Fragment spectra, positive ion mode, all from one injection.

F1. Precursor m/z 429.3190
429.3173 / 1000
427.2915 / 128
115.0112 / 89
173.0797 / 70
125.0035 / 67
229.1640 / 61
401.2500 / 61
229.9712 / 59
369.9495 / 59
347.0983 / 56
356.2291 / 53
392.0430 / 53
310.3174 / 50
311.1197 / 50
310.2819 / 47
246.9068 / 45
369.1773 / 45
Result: Best ion formula, uncertain: C22H46NaO6+. A better scan would help confirm this. Retention 385 s.

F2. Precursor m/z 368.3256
368.3278 / 1000 = C21H42N3O2+ precursor
113.0717 / 557 = C5H9N2O+
130.0985 / 548
349.7245 / 89
313.1361 / 83
114.0756 / 80
123.1145 / 78
282.2635 / 72
231.0560 / 69
301.0636 / 69
366.3018 / 69
85.0618 / 66
331.0712 / 66
366.1743 / 64
231.0410 / 61
327.9621 / 61
112.0846 / 58
148.0406 / 58
290.1599 / 50
351.3019 / 50
133.0881 / 44
Result: C21H42N3O2+; most likely C21H41N3O2 as [M+H]+. No structure assigned. A better scan would help confirm this. Confidence 0.77. Retention 388 s.
Structure candidates for C21H41N3O2 [M+H]+, most likely first: CCCCCCCCCCCCCCCC(=O)NCCN1CCNC1=O (in silico) (17%); none of these (83%)

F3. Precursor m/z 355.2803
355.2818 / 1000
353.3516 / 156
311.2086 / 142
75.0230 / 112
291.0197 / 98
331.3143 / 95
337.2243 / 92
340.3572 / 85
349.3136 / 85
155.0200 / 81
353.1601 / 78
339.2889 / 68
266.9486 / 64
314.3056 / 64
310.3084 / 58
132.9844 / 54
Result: Best ion formula, uncertain: C19H40NaO4+. This ion alone may not settle the call. Retention 393 s.

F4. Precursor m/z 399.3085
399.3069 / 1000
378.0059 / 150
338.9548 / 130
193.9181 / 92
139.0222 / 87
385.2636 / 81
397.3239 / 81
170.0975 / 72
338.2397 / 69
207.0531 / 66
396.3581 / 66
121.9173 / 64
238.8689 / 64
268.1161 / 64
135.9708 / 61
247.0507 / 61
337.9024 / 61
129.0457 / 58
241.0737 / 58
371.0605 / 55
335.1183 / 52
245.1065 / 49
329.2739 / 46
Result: Best ion formula, uncertain: C21H44NaO5+. This ion alone may not settle the call. Retention 394 s.

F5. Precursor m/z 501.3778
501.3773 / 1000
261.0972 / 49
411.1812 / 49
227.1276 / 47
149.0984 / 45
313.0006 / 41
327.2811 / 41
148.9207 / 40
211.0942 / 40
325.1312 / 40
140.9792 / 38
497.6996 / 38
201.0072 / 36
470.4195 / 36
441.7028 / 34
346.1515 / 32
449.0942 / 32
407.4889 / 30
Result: Best ion formula, uncertain: C26H54NaO7+. This ion alone may not settle the call. Retention 426 s.

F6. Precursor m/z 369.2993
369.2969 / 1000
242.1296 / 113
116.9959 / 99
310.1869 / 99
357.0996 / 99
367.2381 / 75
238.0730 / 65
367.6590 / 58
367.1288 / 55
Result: Best ion formula, uncertain: C20H42NaO4+. This ion alone may not settle the call. Retention 429 s.

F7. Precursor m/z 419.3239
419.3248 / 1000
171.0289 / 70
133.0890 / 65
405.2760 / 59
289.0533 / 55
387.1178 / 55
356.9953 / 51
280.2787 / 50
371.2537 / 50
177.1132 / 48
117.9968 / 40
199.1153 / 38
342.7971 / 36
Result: Best ion formula, uncertain: C23H44N2NaO3+. This ion alone may not settle the call. Retention 439 s.

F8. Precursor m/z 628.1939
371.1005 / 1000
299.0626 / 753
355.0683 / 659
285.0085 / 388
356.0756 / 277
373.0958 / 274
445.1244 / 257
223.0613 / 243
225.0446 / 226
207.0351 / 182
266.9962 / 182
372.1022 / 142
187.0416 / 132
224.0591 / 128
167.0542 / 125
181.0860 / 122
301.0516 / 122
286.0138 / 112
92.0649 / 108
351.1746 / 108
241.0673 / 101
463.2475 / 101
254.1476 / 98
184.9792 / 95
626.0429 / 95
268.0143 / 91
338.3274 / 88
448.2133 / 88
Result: Reads as siloxane background ion. A better scan would help confirm this. Confidence 0.93. Retention 478 s.

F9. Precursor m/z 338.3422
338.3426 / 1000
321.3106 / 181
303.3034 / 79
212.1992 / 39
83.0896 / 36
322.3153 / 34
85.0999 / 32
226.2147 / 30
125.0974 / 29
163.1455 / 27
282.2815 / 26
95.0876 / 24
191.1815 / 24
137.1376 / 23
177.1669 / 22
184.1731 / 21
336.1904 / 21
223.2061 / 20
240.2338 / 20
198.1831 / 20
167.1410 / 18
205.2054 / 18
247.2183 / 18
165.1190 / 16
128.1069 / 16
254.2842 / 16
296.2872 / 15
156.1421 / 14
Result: The ion is C22H44NO+. Retention 492 s.

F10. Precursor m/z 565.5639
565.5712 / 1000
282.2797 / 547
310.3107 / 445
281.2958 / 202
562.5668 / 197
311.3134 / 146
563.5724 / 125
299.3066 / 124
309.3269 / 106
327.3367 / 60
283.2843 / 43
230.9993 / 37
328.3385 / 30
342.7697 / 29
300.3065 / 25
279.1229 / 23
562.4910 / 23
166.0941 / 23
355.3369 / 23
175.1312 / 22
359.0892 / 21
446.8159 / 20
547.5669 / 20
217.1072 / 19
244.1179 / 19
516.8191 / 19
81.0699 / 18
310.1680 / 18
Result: Formula candidates: C36H73N2O2+ 0.11. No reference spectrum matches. Retention 522 s.

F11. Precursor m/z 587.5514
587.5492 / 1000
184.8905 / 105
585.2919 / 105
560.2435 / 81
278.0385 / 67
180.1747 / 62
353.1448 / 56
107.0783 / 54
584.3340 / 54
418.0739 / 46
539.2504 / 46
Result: Best ion formula, uncertain: C36H72N2NaO2+. This ion alone may not settle the call. Retention 523 s.

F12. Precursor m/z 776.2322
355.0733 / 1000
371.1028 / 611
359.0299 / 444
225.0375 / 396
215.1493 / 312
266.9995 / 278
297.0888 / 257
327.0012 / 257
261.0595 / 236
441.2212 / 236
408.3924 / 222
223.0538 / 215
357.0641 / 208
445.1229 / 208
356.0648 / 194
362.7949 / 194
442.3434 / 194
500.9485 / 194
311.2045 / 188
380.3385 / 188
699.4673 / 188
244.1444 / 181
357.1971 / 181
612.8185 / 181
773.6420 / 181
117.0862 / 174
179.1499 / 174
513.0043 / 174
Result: Reads as siloxane background ion. A better scan would help confirm this. Confidence 0.93. Retention 530 s.

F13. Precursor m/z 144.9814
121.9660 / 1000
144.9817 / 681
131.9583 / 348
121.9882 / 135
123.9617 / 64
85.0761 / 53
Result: Best ion formula, uncertain: C2H7ClO3P+. A better scan would help confirm this. Some main peaks are unassigned, so the spectrum may be mixed. Retention 558 s.

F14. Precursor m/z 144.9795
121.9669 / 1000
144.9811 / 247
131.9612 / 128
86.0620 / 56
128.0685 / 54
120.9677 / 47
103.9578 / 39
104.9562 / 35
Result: Reads as inorganic or metal-containing ion. Confidence 0.80. Retention 561 s.

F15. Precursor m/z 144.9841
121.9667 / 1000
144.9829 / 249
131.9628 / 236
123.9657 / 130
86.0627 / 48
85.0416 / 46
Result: Reads as inorganic or metal-containing ion. A better scan would help confirm this. Confidence 0.78. Retention 569 s.

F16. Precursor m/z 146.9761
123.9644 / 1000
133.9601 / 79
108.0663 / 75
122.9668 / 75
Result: Reads as inorganic or metal-containing ion. Confidence 0.80. Retention 573 s.

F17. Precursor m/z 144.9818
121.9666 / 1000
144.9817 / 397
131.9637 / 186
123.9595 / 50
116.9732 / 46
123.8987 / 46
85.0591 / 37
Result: Reads as inorganic or metal-containing ion. Confidence 0.80. Retention 580 s.

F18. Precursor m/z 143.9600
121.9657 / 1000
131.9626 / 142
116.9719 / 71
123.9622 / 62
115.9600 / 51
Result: Reads as inorganic or metal-containing ion. Confidence 0.80. Retention 587 s.

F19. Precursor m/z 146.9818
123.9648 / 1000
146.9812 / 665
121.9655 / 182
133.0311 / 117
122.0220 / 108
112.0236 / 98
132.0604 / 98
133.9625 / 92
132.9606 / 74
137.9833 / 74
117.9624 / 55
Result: Reads as inorganic or metal-containing ion. Confidence 0.65. Retention 596 s.

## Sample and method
This injection: blank injection
